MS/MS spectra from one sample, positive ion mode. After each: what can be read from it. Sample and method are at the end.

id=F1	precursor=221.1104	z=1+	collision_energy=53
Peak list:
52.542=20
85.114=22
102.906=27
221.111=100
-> Ion formula C12H17N2S+; adduct and structure open. This scan alone may not settle the call. Observed at 36 s.

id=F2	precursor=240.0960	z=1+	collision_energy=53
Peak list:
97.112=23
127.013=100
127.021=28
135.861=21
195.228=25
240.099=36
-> Ion formula C13H17ClNO+; adduct and structure open. The selected precursor is its M+2 isotope peak. Observed at 36 s.

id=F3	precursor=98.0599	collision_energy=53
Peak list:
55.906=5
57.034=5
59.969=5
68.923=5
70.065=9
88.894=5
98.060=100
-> Ion formula C5H8NO+; adduct and structure open. Observed at 29 s.

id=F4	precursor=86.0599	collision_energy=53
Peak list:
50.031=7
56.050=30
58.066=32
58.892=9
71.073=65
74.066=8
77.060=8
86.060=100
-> Likely formula C4H7NO ([M+H]+, ion C4H8NO+). Observed at 32 s.

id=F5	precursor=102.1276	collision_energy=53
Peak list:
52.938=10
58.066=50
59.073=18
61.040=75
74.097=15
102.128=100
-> Likely formula C6H15N ([M+H]+, ion C6H16N+). The spectrum may be mixed. Observed at 36 s.

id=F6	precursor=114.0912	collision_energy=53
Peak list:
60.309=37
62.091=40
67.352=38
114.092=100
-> Ion formula C6H12NO+; adduct and structure open. This scan alone may not settle the call. Much of the strong signal is not assigned to this ion. Observed at 36 s.

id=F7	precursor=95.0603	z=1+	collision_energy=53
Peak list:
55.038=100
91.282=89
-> Ion formula C5H7N2+; adduct and structure open. This scan alone may not settle the call. Much of the strong signal is not assigned to this ion. Observed at 35 s.

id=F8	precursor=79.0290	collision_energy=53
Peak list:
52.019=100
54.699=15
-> Likely formula C4H2N2 ([M+H]+, ion C4H3N2+). This scan alone may not settle the call. Observed at 32 s.
Assigned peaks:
- m/z 52.019 C3H2N+ (HCN lost)

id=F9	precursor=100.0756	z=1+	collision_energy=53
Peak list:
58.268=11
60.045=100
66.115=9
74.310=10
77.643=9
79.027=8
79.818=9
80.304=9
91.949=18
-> Ion formula C5H10NO+; adduct and structure open. Observed at 36 s.
Assigned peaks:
- m/z 60.045 C2H6NO+ (C3H4 lost)

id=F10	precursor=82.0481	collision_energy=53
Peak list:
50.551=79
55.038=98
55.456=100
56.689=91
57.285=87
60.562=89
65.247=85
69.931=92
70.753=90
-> Ion formula C4H5N2+; adduct and structure open. The selected precursor is its M+1 isotope peak. Observed at 32 s.

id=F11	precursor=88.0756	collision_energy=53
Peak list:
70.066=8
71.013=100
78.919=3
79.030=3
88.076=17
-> Tentative composition C4H10NO+. Much of the strong signal is not assigned to this ion. The spectrum may be mixed. Observed at 33 s.

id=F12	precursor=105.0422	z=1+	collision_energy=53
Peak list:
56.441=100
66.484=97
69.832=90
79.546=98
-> Ion formula C4H6N2Na+; adduct and structure open. Another ion of the same compound would help confirm this. Much of the strong signal is not assigned to this ion. Observed at 29 s.

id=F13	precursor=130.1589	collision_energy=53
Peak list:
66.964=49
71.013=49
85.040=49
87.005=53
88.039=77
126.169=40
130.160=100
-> Ion formula C8H20N+; adduct and structure open. This scan alone may not settle the call. Much of the strong signal is not assigned to this ion. The spectrum may be mixed. Observed at 33 s.

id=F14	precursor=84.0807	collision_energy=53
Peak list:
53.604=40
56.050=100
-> Ion formula C5H10N+; adduct and structure open. This scan alone may not settle the call. The spectrum may be mixed. Observed at 32 s.
Chance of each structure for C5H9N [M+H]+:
- Pentanenitrile, CCCCC#N (0.13)
- 2-Methylbutyronitrile, CCC(C)C#N (0.04)
- something else (0.83)
Assigned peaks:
- m/z 56.050 C3H6N+ (C2H4 lost)

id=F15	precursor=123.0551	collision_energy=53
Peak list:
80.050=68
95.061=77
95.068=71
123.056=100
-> Likely formula C6H6N2O ([M+H]+, ion C6H7N2O+). The spectrum may be mixed. Observed at 36 s.
Assigned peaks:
- m/z 80.050 C5H6N+ (HNCO lost)
- m/z 95.061 C5H7N2+ (CO lost)
- m/z 123.056 C6H7N2O+ (precursor)

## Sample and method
Species: Rattus norvegicus
Acquired on: Thermo Q Exactive Orbitrap
Time: 3 weeks treatment
Treatment: vehicle (saline)
Health: control (group housed)
Material: serum
Run details: group: Control
Data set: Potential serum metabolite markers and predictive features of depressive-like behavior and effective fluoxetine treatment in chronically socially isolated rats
